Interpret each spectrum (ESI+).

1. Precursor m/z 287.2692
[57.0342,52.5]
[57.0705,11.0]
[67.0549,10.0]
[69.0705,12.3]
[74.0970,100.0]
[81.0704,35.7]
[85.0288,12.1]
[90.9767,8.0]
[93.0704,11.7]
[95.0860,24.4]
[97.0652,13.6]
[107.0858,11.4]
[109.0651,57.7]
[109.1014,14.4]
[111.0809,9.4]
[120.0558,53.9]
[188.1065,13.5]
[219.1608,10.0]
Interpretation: Ion formula probably C16H35N2O2+. This scan alone may not settle the call. Eluted at 305 s.
Peak formulas, by exact mass: m/z 57.0342 C3H5O+; m/z 57.0705 C4H9+; m/z 67.0549 C5H7+; m/z 69.0705 C5H9+; m/z 74.0970 C4H12N+; m/z 81.0704 C6H9+; m/z 85.0288 C4H5O2+; m/z 93.0704 C7H9+; m/z 95.0860 C7H11+; m/z 97.0652 C6H9O+; m/z 107.0858 C8H11+; m/z 109.0651 C7H9O+; m/z 109.1014 C8H13+; m/z 111.0809 C7H11O+

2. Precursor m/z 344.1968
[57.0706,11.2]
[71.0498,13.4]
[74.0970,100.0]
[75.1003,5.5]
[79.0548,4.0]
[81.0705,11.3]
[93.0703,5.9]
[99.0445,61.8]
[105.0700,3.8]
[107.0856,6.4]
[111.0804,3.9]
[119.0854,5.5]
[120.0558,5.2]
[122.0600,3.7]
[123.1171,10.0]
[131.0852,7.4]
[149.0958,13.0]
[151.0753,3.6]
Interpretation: Ion formula probably C19H26N3O3+. Eluted at 307 s.
Peak formulas, by exact mass: m/z 57.0706 C4H9+; m/z 71.0498 C4H7O+; m/z 74.0970 C4H12N+; m/z 81.0705 C6H9+; m/z 93.0703 C7H9+; m/z 99.0445 C5H7O2+; m/z 107.0856 C8H11+; m/z 119.0854 C9H11+; m/z 120.0558 C6H6N3+; m/z 123.1171 C9H15+; m/z 131.0852 C10H11+; m/z 149.0958 C10H13O+

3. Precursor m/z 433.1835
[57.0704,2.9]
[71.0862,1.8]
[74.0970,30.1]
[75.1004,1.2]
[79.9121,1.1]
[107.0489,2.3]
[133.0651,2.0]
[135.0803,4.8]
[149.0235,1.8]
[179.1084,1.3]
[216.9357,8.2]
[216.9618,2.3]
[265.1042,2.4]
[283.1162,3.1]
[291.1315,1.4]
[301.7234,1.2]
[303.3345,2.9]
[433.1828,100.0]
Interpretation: Composition C21H30NaO8+; not identified further. Another ion of the same compound would help confirm this. Eluted at 308 s.

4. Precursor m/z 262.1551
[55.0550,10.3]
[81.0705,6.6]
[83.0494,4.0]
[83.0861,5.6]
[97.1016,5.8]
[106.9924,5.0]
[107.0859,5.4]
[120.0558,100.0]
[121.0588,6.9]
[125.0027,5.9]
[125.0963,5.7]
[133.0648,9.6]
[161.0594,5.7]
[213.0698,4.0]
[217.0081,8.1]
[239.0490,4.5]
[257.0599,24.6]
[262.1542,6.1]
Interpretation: Likely formula C14H19N3O2 ([M+H]+, ion C14H20N3O2+). Eluted at 308 s.
Peak formulas, by exact mass: m/z 55.0550 C4H7+; m/z 81.0705 C6H9+; m/z 83.0494 C5H7O+; m/z 83.0861 C6H11+; m/z 97.1016 C7H13+; m/z 107.0859 C8H11+; m/z 120.0558 C6H6N3+; m/z 125.0963 C8H13O+; m/z 133.0648 C9H9O+; m/z 161.0594 C10H9O2+; m/z 262.1542 precursor

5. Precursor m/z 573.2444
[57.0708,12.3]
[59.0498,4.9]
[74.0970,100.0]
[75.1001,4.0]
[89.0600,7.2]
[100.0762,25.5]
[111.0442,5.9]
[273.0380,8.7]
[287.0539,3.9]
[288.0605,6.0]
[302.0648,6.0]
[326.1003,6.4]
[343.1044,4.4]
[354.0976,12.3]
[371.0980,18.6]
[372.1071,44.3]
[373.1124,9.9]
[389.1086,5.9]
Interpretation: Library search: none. No formula scored well. Fragments with one fitting formula: 111.0442 C6H7O2+, 100.0762 C5H10NO+, 89.0600 C4H9O2+, 74.0970 C4H12N+. Eluted at 309 s.

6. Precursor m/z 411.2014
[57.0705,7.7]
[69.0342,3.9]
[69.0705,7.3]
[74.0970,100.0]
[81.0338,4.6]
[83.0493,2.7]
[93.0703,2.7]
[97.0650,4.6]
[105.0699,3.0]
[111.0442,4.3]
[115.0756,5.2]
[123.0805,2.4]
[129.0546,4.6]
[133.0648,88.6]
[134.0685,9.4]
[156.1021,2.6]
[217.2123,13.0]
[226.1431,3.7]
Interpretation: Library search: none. No formula scored well. Fragments with one fitting formula: 133.0648 C9H9O+, 115.0756 C6H11O2+, 74.0970 C4H12N+, 69.0705 C5H9+, 57.0705 C4H9+. Eluted at 309 s.

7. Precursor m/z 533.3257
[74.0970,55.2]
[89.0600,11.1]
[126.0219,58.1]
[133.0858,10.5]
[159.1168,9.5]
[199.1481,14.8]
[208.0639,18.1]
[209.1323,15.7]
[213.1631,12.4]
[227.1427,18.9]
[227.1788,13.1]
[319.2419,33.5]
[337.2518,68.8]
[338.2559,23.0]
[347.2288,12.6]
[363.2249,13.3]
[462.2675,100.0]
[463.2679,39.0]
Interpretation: [M+NH4]+ of C26H45NO7S; probably Taurocholic acid, CC(CCC(=O)NCCS(=O)(=O)O)C1CCC2C3C(O)CC4CC(O)CCC4(C)C3CC(O)C12C or a near isomer. Class: Steroids and steroid derivatives. Eluted at 309 s.
Structure candidates for C26H45NO7S [M+NH4]+, most likely first: 0.31 Taurocholic acid, CC(CCC(=O)NCCS(=O)(=O)O)C1CCC2C3C(O)CC4CC(O)CCC4(C)C3CC(O)C12C; 0.08 CC(CCC(=O)NCCS(=O)(=O)O)C1CCC2C3(O)CCC4CC(O)CCC4(C)C3CC(O)C12C; 0.08 taurohyocholic acid, CC(CCC(=O)NCCS(=O)(=O)O)C1CCC2C3C(O)C(O)C4CC(O)CCC4(C)C3CCC12C; 0.05 CC(CCC(=O)NCCS(=O)(=O)O)C1CCC2C3CC(O)C4CC(O)CCC4(C)C3CC(O)C12C; 0.04 CC(CCC(=O)NCCS(=O)(=O)O)C1CCC2C3C(O)CC4(O)CC(O)CCC4(C)C3CCC12C; 0.44 other
Peak formulas, by exact mass: m/z 74.0970 C4H12N+; m/z 126.0219 C2H8NO3S+; m/z 159.1168 C12H15+; m/z 199.1481 C15H19+; m/z 319.2419 C16H35N2O2S+; m/z 462.2675 C26H40NO4S+ (loss of H9NO3)

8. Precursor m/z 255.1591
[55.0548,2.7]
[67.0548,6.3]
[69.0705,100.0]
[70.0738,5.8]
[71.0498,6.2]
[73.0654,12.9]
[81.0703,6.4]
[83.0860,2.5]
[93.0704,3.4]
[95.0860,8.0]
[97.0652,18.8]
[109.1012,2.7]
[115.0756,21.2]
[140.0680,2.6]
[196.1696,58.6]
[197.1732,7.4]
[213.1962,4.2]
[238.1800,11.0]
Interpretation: Ion formula probably C14H23O4+. Eluted at 309 s.
Peak formulas, by exact mass: m/z 67.0548 C5H7+; m/z 69.0705 C5H9+; m/z 71.0498 C4H7O+; m/z 73.0654 C4H9O+; m/z 81.0703 C6H9+; m/z 95.0860 C7H11+; m/z 97.0652 C6H9O+; m/z 115.0756 C6H11O2+

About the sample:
Source given for the study: environmental samples
Mass spectrometer: Q Exactive HF
Preparation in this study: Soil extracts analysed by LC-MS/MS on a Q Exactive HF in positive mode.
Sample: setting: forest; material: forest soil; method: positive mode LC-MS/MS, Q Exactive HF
Study: Tuebingen Forest Soil Meta-Metabolome
Repository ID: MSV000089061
